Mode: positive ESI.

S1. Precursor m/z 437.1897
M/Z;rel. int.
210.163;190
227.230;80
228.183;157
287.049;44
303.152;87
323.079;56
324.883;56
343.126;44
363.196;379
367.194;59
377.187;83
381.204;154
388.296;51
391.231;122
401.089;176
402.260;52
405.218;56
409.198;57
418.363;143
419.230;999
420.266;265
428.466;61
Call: Best ion formula, uncertain: C24H30NaO6+. Retention 11.7 min.

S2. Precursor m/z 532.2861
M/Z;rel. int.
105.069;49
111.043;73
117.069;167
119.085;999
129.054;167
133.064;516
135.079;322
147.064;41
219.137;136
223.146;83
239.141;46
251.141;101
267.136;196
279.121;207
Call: Ranked ion formulas (unconfirmed): C29H42NO8+, score 0.88. If C29H42NO8+: peaks explained: 133.064 C9H9O+, 119.085 C9H11+. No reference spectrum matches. Retention 12.0 min.

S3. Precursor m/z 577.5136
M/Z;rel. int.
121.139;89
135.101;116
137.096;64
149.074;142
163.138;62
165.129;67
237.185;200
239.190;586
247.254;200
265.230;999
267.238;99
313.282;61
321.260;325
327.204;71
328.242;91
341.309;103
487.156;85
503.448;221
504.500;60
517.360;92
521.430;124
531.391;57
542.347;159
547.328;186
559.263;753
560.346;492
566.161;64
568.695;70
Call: Composition C37H69O4+; not identified further. This scan alone may not settle the call. Retention 11.5 min.

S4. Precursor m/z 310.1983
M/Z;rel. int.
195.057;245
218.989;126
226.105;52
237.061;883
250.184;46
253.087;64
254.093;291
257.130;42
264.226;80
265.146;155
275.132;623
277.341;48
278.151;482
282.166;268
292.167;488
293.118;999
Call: Best ion formula, uncertain: C17H28NO4+. Much of the strong signal is not assigned to this ion. Retention 11.7 min.

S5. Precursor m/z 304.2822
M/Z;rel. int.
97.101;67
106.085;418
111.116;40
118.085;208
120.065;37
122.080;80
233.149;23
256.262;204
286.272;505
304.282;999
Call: Mass differences fit H2O to 286.272. Tentatively N,N-bis(2-hydroxyethyl)tridecan-1-amine oxide, CCCCCCCCCCCCC[N+]([O-])(CCO)CCO or a related isomer (C17H37NO3, [M+H]+). Retention 11.8 min.
Ranked candidates for C17H37NO3 [M+H]+: N,N-bis(2-hydroxyethyl)tridecan-1-amine oxide, CCCCCCCCCCCCC[N+]([O-])(CCO)CCO: 0.68; none of these: 0.32

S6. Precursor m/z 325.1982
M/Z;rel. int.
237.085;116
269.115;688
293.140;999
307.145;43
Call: Best ion formula, uncertain: C18H29O5+. This scan alone may not settle the call. Much of the strong signal is not assigned to this ion. Retention 11.9 min.

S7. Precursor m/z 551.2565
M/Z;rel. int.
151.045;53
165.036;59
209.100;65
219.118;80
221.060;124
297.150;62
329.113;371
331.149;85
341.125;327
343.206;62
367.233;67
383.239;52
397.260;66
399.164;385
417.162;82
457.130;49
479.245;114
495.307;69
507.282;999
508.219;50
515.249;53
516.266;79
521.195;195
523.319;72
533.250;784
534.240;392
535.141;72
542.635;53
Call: Best ion formula, uncertain: C30H40NaO8+. Retention 11.3 min.

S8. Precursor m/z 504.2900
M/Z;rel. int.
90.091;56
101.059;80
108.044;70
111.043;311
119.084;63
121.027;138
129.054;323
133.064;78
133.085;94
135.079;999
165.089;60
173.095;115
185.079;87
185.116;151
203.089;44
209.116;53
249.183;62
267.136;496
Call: Low-mass fragments fit 135.079 C9H11O+, 129.054 C6H9O3+, 111.043 C6H7O2+. Ranked ion formulas (unconfirmed): C28H42NO7+, score 0.22. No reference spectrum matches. Retention 12.0 min.

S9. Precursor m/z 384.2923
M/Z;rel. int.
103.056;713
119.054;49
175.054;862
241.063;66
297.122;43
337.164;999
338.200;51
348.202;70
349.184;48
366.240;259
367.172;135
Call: Composition C18H42NO7+; not identified further. This scan alone may not settle the call. Much of the strong signal is not assigned to this ion. Retention 11.6 min.

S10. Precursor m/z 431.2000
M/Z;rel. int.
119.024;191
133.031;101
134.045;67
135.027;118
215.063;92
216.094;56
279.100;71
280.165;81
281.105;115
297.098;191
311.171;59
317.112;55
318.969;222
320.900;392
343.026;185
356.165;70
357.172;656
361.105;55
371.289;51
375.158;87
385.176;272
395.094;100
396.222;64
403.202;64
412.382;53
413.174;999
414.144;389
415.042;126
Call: Best ion formula, uncertain: C22H32NaO7+. This scan alone may not settle the call. Much of the strong signal is not assigned to this ion. Retention 11.7 min.

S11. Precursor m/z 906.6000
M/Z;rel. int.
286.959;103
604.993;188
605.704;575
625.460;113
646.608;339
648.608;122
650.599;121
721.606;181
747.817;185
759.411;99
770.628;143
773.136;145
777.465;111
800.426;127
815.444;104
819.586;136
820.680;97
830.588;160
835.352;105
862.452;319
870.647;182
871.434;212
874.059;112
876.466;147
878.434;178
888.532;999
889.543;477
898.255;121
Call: Assigned ions: 721.606 C41H86O7P+, 646.608 C42H80NO3+. Best ion formula, uncertain: C47H89NO13P+. Much of the strong signal is not assigned to this ion. Retention 11.4 min.

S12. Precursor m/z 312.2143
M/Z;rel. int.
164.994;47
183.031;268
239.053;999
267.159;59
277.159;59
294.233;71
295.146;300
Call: Composition C17H30NO4+; not identified further. This scan alone may not settle the call. Much of the strong signal is not assigned to this ion. Retention 11.3 min.

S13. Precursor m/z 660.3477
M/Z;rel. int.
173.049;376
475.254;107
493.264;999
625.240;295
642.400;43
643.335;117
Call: Composition C39H50NO8+; not identified further. This scan alone may not settle the call. Retention 11.7 min.

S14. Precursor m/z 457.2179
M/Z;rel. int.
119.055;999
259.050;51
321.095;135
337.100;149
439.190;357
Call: Best ion formula, uncertain: C26H33O7+. This ion alone may not settle the call. Retention 11.4 min.

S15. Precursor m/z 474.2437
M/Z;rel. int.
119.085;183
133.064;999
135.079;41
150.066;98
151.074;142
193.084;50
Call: Best ion formula, uncertain: C26H36NO7+. This scan alone may not settle the call. Retention 11.4 min.

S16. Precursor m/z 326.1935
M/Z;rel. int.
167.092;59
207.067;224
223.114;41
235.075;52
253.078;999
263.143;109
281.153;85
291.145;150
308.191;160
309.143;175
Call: Composition C17H28NO5+; not identified further. This scan alone may not settle the call. Much of the strong signal is not assigned to this ion. Retention 11.4 min.

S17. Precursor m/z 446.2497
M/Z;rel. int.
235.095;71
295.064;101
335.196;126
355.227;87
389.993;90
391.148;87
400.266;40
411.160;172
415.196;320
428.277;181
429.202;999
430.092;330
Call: Best ion formula, uncertain: C25H36NO6+. This scan alone may not settle the call. Much of the strong signal is not assigned to this ion. Retention 11.9 min.

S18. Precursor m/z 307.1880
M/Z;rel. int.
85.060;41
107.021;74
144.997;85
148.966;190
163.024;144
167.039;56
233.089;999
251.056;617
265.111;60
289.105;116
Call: Composition C18H27O4+; not identified further. This scan alone may not settle the call. Much of the strong signal is not assigned to this ion. Retention 12.1 min.

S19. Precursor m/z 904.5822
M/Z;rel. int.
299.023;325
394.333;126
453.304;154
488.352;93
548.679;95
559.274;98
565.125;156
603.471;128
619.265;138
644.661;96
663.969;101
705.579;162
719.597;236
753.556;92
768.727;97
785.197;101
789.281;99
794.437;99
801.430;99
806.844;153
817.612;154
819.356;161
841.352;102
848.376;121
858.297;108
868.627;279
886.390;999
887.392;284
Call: Best ion formula, uncertain: C47H87NO13P+. This scan alone may not settle the call. Retention 11.4 min.

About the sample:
Sample origin: Homo sapiens
Mass spectrometer: LTQ Orbitrap Velos
Preparation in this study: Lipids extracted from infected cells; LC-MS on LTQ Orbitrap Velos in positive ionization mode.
This injection: method: lipidomics, positive ionization, LTQ Orbitrap Velos; time: 36 h post-infection; strain: 2B4; dose: MOI 5; treatment: icSARS-CoV delta ORF6 mutant infection; material: cells
Data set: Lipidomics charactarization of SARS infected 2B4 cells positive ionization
Keywords: proteomics
